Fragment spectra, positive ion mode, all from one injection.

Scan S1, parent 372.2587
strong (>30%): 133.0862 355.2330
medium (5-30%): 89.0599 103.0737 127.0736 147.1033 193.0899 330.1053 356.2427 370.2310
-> Composition C16H38NO8+; not identified further. A better scan would help confirm this. (p = 0.96). Elutes at 2.5 min.
Peak formulas, by exact mass: 89.0599 C4H9O2+; 133.0862 C6H13O3+; 355.2330 C16H35O8+ (NH3 lost)

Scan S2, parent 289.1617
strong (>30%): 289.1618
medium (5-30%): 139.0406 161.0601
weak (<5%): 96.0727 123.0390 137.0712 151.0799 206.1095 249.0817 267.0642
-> Formula: undetermined. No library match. Elutes at 2.2 min.

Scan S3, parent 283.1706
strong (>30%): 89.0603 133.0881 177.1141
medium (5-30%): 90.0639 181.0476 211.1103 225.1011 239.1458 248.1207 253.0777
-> Fragments with one fitting formula: 89.0603 C4H9O2+. Formula: undetermined. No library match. Elutes at 1.6 min.

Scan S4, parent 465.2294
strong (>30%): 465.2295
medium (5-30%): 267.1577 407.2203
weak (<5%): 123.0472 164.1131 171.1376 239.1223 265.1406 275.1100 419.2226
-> Neutral losses: CH2O2 to 419.2226. Fragments with one fitting formula: 171.1376 C10H19O2+. Formula: undetermined. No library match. Elutes at 2.6 min.

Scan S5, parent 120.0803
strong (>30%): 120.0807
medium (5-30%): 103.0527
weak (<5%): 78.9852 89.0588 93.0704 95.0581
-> Tentative composition C8H10N+. Elutes at 0.5 min.

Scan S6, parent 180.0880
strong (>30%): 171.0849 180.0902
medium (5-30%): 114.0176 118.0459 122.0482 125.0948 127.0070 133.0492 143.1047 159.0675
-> Formula: undetermined. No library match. Elutes at 0.9 min.

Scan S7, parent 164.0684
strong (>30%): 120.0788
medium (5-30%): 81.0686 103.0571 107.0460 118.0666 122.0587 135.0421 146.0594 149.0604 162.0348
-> Tentative composition C7H11NNaO2+. (p = 0.59). Elutes at 0.6 min.
Peak formulas, by exact mass: 107.0460 C5H8NaO+ (C2H3NO lost); 120.0788 C6H11NNa+ (CO2 lost); 135.0421 C6H8NaO2+ (CH3N lost)

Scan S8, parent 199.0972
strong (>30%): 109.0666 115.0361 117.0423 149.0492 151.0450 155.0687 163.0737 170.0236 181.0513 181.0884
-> Formula: undetermined. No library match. Elutes at 0.6 min.
